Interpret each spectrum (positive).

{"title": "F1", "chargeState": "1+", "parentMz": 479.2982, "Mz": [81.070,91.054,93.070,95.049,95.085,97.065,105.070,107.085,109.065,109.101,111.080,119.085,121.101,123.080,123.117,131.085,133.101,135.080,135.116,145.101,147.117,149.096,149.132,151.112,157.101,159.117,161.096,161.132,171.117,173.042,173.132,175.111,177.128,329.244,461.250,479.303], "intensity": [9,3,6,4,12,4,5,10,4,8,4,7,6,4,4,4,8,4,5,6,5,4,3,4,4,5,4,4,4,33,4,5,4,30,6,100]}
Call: Small ions: 173.132 C13H17+, 171.117 C13H15+, 161.132 C12H17+, 157.101 C12H13+, 151.112 C10H15O+, 149.132 C11H17+, 149.096 C10H13O+, 135.116 C10H15+, 135.080 C9H11O+, 131.085 C10H11+, 123.117 C9H15+, 119.085 C9H11+, 111.080 C7H11O+, 109.101 C8H13+, 109.065 C7H9O+, 107.085 C8H11+, 105.070 C8H9+, 97.065 C6H9O+, 95.085 C7H11+, 95.049 C6H7O+, 93.070 C7H9+, 91.054 C7H7+, 81.070 C6H9+. Candidate ion formulas, none certain: C25H44NaO7+ (score 0.09, explains 96%). Elutes at 9.0 min.

{"title": "F2", "chargeState": "1+", "parentMz": 355.2240, "Mz": [81.070,83.086,89.060,93.070,95.085,98.984,101.096,105.070,107.085,109.065,109.101,119.085,121.101,123.080,123.117,125.000,125.096,131.086,133.101,135.117,137.096,145.103,145.122,147.116,159.117,161.133,163.112,187.036,243.099,301.215,319.227,320.194,337.141,337.180,337.219,355.229], "intensity": [8,7,100,6,12,25,18,5,10,4,10,7,11,4,7,9,4,4,6,5,4,5,43,5,6,5,4,26,80,7,6,4,5,7,6,13], "ann": ["C6H9+","C6H11+","C4H9O2+","C7H9+","C7H11+","H4O4P+","C6H13O+","C8H9+","C8H11+","C7H9O+","C8H13+","C9H11+","","C8H11O+","C9H15+","C2H6O4P+","C8H13O+","","","C10H15+","C9H13O+","","C8H17O2+","","","C12H17+","C11H15O+","C4H12O6P+","C8H20O6P+","","","","","","",""]}
Call: C16H36O6P+; most likely C16H35O6P as [M+H]+. No structure assigned. Class: Organic phosphoric acids and derivatives. Confidence 0.82. Elutes at 8.9 min.
Ranked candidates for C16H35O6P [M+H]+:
  10% 2-(2-butoxyethoxy)ethyl octyl hydrogen phosphate, CCCCCCCCOP(=O)(O)OCCOCCOCCCC
  90% other

{"title": "F3", "chargeState": "1+", "parentMz": 660.4895, "Mz": [79.054,81.070,83.085,91.054,93.070,95.085,97.065,99.080,101.060,101.096,103.075,105.070,107.085,109.101,115.075,117.091,119.085,121.101,123.080,123.117,131.085,133.101,135.117,145.101,147.117,149.132,159.117,161.117,161.132,173.132,175.133,219.158,233.174,447.347,520.422,538.433], "intensity": [7,24,9,7,11,22,7,8,9,5,42,12,11,15,21,100,8,18,5,6,8,8,18,9,8,10,5,18,6,5,41,7,18,7,12,9], "ann": ["C6H7+","C6H9+","C6H11+","C7H7+","C7H9+","C7H11+","C6H9O+","C6H11O+","C5H9O2+","C6H13O+","C5H11O2+","C8H9+","C8H11+","C8H13+","C6H11O2+","C6H13O2+","C9H11+","","C8H11O+","C9H15+","C10H11+","","C10H15+","","","C11H17+","","C8H17O3+","C12H17+","C13H17+","C9H19O3+","C11H23O4+","C12H25O4+","","",""]}
Call: C32H70NO12+; most likely C32H66O12 as [M+NH4]+. No structure assigned. A better scan would help confirm this. Confidence 0.81. Elutes at 9.1 min.
Ranked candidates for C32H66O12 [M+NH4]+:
  6% CC(O)COC(C)COC(C)COC(C)COC(C)COC(C)COC(C)COC(C)COC(C)COC(C)COCCO (in silico)
  4% CC(CO)OCC(C)OCC(C)OCC(C)OCC(C)OCC(C)OCC(C)OCC(C)OCC(C)OCC(C)OCCO (in silico)
  3% CCOCC(O)COC(C)COC(C)COC(C)COC(C)COC(C)COC(C)COC(C)COC(C)COC(C)CO
  87% other

{"title": "F4", "chargeState": "1+", "parentMz": 315.1952, "Mz": [81.070,91.054,93.070,95.085,105.070,107.085,109.065,109.101,119.085,121.101,123.117,131.085,133.101,135.080,135.117,145.101,147.080,147.117,157.101,159.116,161.133,171.116,187.112,209.132,213.127,251.179,255.138,269.153,269.191,274.149,279.138,280.198,297.148,297.186,297.223,315.196], "intensity": [19,8,12,27,12,19,8,25,13,15,14,8,14,8,11,12,8,11,9,12,8,8,11,8,11,12,10,16,29,14,11,8,33,72,24,100], "ann": ["C6H9+","C7H7+","C7H9+","C7H11+","C8H9+","C8H11+","C7H9O+","C8H13+","C9H11+","","C9H15+","C10H11+","","C9H11O+","C10H15+","","C10H11O+","","C12H13+","","C12H17+","C13H15+","C13H15O+","C16H17+","C15H17O+","C19H23+ (CH2O2 + H2O lost)","C17H19O2+ (C3H8O lost)","C18H21O2+ (C2H6O lost)","","","","","","","","C20H27O3+ (precursor)"]}
Call: Ion formula C20H27O3+; adduct and structure open. Confidence 1.00. Elutes at 8.9 min.

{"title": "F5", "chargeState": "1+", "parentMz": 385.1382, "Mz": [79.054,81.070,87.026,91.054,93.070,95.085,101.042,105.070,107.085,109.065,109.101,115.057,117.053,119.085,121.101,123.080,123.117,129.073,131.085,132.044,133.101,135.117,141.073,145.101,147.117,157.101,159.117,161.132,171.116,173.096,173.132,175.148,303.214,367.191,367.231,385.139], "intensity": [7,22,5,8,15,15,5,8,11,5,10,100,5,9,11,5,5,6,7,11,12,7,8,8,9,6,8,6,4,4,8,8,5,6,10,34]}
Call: Small ions: 173.132 C13H17+, 161.132 C12H17+, 157.101 C12H13+, 135.117 C10H15+, 131.085 C10H11+, 123.117 C9H15+, 119.085 C9H11+, 109.101 C8H13+, 107.085 C8H11+, 105.070 C8H9+, 95.085 C7H11+, 93.070 C7H9+, 91.054 C7H7+, 81.070 C6H9+, 79.054 C6H7+. Candidate ion formulas, none certain: C23H26ClOS+ (score 0.12, explains 91%). Elutes at 8.8 min.

{"title": "F6", "parentMz": 271.2400, "Mz": [81.070,83.086,85.065,93.070,95.085,99.044,105.070,107.085,109.101,110.104,119.085,120.089,121.101,122.104,123.117,127.075,128.079,133.101,135.117,147.117,149.132,159.117,160.120,161.132,163.148,175.148,176.115,176.151,189.164,200.151,201.164,215.179,218.162,236.172,254.183,271.241], "intensity": [34,10,13,16,35,12,19,28,39,13,24,17,46,37,14,19,13,36,15,19,21,15,14,21,17,23,11,20,14,22,18,19,28,81,15,100], "ann": ["C6H9+","C6H11+","","C7H9+","C7H11+","","C8H9+","C8H11+","C8H13+","","C9H11+","","","","C9H15+","","","","C10H15+","","C11H17+","","","C12H17+","C12H19+","C13H19+ (C7H12 lost)","","","C14H21+ (C6H10 lost)","","C15H21+ (C5H10 lost)","C16H23+ (C4H8 lost)","","","","C20H31+ (precursor)"]}
Call: Ion formula probably C20H31+. Confidence 0.79. Elutes at 9.0 min.

{"title": "F7", "chargeState": "1+", "parentMz": 333.2057, "Mz": [81.070,93.070,95.085,105.070,107.085,109.065,109.101,119.085,121.101,123.080,125.060,125.096,131.085,133.101,135.080,137.096,145.101,147.117,149.096,157.101,159.117,163.112,165.055,165.091,167.107,171.117,173.132,183.101,222.076,269.190,287.200,297.148,297.184,315.157,315.195,333.204], "intensity": [31,22,33,39,51,23,26,27,27,18,15,16,16,25,18,15,21,19,17,18,23,15,23,18,28,15,14,49,66,32,30,21,26,26,55,100], "ann": ["C6H9+","C7H9+","C7H11+","C8H9+","C8H11+","C7H9O+","C8H13+","C9H11+","","C8H11O+","C7H9O2+","C8H13O+","C10H11+","","C9H11O+","C9H13O+","","","C10H13O+","C12H13+","","C11H15O+","C9H9O3+","C10H13O2+","C10H15O2+","C13H15+","C13H17+","C10H15O3+","","C19H25O+ (CH2O2 + H2O lost)","C19H27O2+ (CH2O2 lost)","","C20H25O2+ (2 H2O lost)","","C20H27O3+ (H2O lost)","C20H29O4+ (precursor)"]}
Call: Ion formula C20H29O4+; adduct and structure open. Confidence 1.00. Elutes at 8.8 min.

{"title": "F8", "chargeState": "1+", "parentMz": 223.1329, "Mz": [81.070,83.049,93.070,95.049,95.085,97.028,99.044,105.070,107.085,109.065,109.101,119.085,121.065,121.101,123.080,125.096,135.080,135.117,137.096,139.075,145.101,147.117,149.023,149.096,149.132,159.117,163.111,163.148,177.054,177.127,177.164,187.148,191.106,205.122,205.158,223.132], "intensity": [3,2,6,2,9,2,3,3,13,2,3,4,2,6,3,2,4,28,7,2,5,3,33,3,2,3,11,3,7,4,4,3,2,4,6,100], "ann": ["C6H9+","C5H7O+","C7H9+","C6H7O+","C7H11+","C5H5O2+","C5H7O2+","C8H9+","C8H11+","C7H9O+","C8H13+","C9H11+","C8H9O+","","C8H11O+","C8H13O+ (C5H6O2 lost)","C9H11O+ (C4H8O2 lost)","C10H15+ (C3H4O3 lost)","C9H13O+ (C4H6O2 lost)","C8H11O2+ (C5H8O lost)","","","","C10H13O+ (C3H6O2 lost)","C11H17+ (C2H2O3 lost)","","C11H15O+ (C2H4O2 lost)","","","C12H17O+ (CH2O2 lost)","","","C12H15O2+ (CH4O lost)","C13H17O2+ (H2O lost)","","C13H19O3+ (precursor)"]}
Call: Ion formula C13H19O3+; adduct and structure open. Confidence 0.99. Elutes at 8.9 min.
